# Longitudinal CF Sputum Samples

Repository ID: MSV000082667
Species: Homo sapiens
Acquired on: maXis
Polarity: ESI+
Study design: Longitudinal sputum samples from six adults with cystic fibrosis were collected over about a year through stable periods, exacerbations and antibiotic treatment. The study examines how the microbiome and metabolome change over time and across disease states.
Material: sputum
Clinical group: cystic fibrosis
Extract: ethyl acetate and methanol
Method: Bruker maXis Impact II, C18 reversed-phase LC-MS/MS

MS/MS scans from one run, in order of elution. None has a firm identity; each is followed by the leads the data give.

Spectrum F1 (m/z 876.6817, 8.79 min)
tall (33-100%): 184.0723. medium (8-33%): 817.6039 [C49H86O7P+ (C3H9N lost)] / 876.6724 [precursor]. short (0-8%): 86.0964 [C5H12N+] / 166.1688 / 185.0738 / 415.7177 / 472.2205 / 509.3260 / 658.4709 / 667.5659 / 671.6567 / 721.4076 / 723.5411 / 724.0455 / 726.0111 / 818.6166 / 819.4892 / 819.6219 [C49H88O7P+ (C3H7N lost)] / 821.4444 / 821.5182 / 873.6865.
-> Likely formula C52H94NO7P ([M+H]+, ion C52H95NO7P+).

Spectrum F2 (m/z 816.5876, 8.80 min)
tall (33-100%): 184.0731. medium (8-33%): 757.5143 [C43H75NaO7P+ (C3H9N lost)] / 816.5790 [precursor]. short (0-8%): 185.0742 / 633.5223 [C43H69O3+] / 758.5201.
-> Tentative composition C46H84NNaO7P+. Likely class: Glycerophospholipids.

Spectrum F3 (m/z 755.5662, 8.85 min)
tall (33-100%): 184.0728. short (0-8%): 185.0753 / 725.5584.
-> Likely formula C42H79N2O7P ([M+H]+, ion C42H80N2O7P+).

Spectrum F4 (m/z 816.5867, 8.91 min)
tall (33-100%): 184.0721 / 757.5133 [C43H75NaO7P+ (C3H9N lost)] / 816.5881 [precursor]. medium (8-33%): 146.9822 / 611.5403 / 633.5200 / 634.5237 / 758.5165 / 814.5701. short (0-8%): 86.0953 / 185.0739 / 613.5465 / 631.5022 / 635.5278 / 755.4976 / 756.5089 / 759.5089 / 814.6286.
-> Tentative composition C46H84NNaO7P+. Likely class: Glycerophospholipids.

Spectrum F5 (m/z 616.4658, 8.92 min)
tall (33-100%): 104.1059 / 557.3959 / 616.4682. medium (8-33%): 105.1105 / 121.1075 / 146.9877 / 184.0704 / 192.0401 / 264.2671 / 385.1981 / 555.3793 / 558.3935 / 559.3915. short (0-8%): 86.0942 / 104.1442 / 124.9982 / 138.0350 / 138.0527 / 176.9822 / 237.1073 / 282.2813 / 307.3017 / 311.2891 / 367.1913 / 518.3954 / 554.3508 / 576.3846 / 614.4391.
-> Tentative composition C32H68NNaO6P+.

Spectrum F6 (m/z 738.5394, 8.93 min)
tall (33-100%): 184.0725. medium (8-33%): 146.9807 / 601.5190 [C39H69O4+] / 679.4619 / 738.5368 [precursor]. short (0-8%): 185.0764 / 279.2658 / 559.4626 / 680.4803 / 682.4534 / 683.4662.
-> Likely formula C42H76NO7P ([M+H]+, ion C42H77NO7P+). Likely class: Glycerophospholipids. This scan alone may not settle the call.

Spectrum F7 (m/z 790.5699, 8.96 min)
tall (33-100%): 184.0728. medium (8-33%): 731.4982 [C41H73NaO7P+ (C3H9N lost)] / 732.5000 / 790.5701 [precursor]. short (0-8%): 146.9812 [C2H5NaO4P+] / 185.0749 / 605.5508 / 607.5039 / 733.5022.
-> Tentative composition C44H82NNaO7P+.

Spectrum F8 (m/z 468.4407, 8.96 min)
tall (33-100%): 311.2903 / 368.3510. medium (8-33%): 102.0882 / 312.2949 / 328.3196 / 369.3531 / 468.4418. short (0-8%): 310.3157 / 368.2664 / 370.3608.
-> Ion formula C29H58NO3+; adduct and structure open. This scan alone may not settle the call.

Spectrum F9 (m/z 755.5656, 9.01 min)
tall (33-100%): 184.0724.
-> Likely formula C42H79N2O7P ([M+H]+, ion C42H80N2O7P+).

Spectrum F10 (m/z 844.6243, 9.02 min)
tall (33-100%): 184.0723. medium (8-33%): 185.0759 / 783.5190 / 784.5314 / 842.5911. short (0-8%): 86.0952 [C5H12N+] / 104.1045 / 146.9778 / 185.1106 / 242.0525 / 543.2776 / 554.3607 [C30H53NO6P+] / 637.5526 / 655.5871 / 659.5179 / 725.5646 / 756.5052 / 781.5137 / 782.5219 / 783.6183 / 785.5080 / 787.5636 / 788.5633 / 840.6313 / 841.5880.
-> Tentative composition C50H87NO7P+. This scan alone may not settle the call.

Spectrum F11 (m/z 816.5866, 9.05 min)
tall (33-100%): 184.0723 / 757.5130 [C43H75NaO7P+ (C3H9N lost)] / 758.5167 / 816.5864 [precursor]. medium (8-33%): 146.9811 [C2H5NaO4P+] / 611.5375 / 633.5206 / 634.5243 / 755.4962 / 759.5170. short (0-8%): 86.0956 / 185.0759 / 612.5442 / 756.5085 / 814.5692.
-> Tentative composition C46H84NNaO7P+. Likely class: Glycerophospholipids.

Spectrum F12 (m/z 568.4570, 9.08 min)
tall (33-100%): 368.3523 [C23H46NO2+]. medium (8-33%): 102.0901 [C5H12NO+] / 123.1142 / 283.2762 / 311.2932 [C20H39O2+] / 312.2939 / 369.3595 / 370.3550 / 568.4608 [precursor]. short (0-8%): 84.0776 / 123.0807 [C8H11O+] / 163.1459 / 191.1803 / 223.0599 [C11H11O5+] / 241.1443 / 266.2736 / 282.2838 / 310.3043 / 323.1497 / 327.3272 / 328.3183 [C20H42NO2+] / 330.3253 / 343.2025 / 366.2467 / 392.3586 / 394.3774 / 394.4541 / 395.3745 / 396.3801 [C25H50NO2+] / 437.2822.
-> Tentative composition C33H62NO6+. This scan alone may not settle the call.

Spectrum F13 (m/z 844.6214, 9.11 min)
tall (33-100%): 184.0730. medium (8-33%): 185.0748 / 341.3043 [C21H41O3+] / 783.5342. short (0-8%): 109.1016 / 146.9802 / 173.0810 / 221.1122 / 264.2372 / 274.2686 / 338.1454 / 441.2827 / 448.2530 / 550.2817 / 552.2919 / 557.4041 / 563.3177 / 607.3843 / 657.5090 / 659.5874 / 662.5327 / 667.4744 / 702.6747 / 781.5097 / 782.5112 / 784.5323 / 785.5853 / 786.5156 / 787.5621 [C47H80O7P+ (C3H7N lost)] / 788.5576 / 789.5925 / 824.6643 / 840.4829 / 840.6276 / 842.5966 / 842.6440.
-> Tentative composition C50H87NO7P+.

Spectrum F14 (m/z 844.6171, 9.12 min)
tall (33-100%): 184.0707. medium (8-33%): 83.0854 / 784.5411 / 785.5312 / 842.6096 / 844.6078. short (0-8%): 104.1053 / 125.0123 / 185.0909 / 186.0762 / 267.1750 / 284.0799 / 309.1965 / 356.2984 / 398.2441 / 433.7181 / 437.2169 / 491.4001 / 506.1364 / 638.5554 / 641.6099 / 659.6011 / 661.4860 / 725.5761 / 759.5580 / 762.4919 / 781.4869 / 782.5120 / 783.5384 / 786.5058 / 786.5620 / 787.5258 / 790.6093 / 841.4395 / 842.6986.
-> Tentative composition C50H87NO7P+. This scan alone may not settle the call.

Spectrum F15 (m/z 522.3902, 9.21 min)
tall (33-100%): 350.3750 [C24H48N+] / 351.3873 / 368.3854 [C24H50NO+] / 522.3960. medium (8-33%): 84.0792 / 98.9895 / 155.0058 / 195.0817 / 254.0778 [C8H17NO6P+] / 335.1883 / 339.2858 / 369.3916 / 370.3916 / 448.3453. short (0-8%): 138.0546 [C7H8NO2+] / 184.0668 / 185.0748 / 264.2784 / 282.1422 / 324.3733 / 350.8568 / 389.3393 [C26H45O2+] / 405.3046 / 504.3779 [C27H55NO5P+ (H2O lost)].
-> Likely the lipid LPE O-22:1 (C27H56NO6P, [M+H]+). This scan alone may not settle the call.

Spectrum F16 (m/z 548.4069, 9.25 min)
tall (33-100%): 376.3919 [C26H50N+] / 394.4023 [C26H52NO+]. medium (8-33%): 98.9849 / 155.0102 [C3H8O5P+] / 377.3968 / 395.4019 / 474.3698 [C26H53NO4P+ (C3H6O2 lost)] / 548.4147. short (0-8%): 170.1997 / 184.0729 / 193.0286 / 250.2487 / 374.3867 / 378.2538 / 378.4093 [C26H52N+] / 503.3465 / 530.4088.
-> Likely the lipid LPE O-24:2 (C29H58NO6P, [M+H]+).
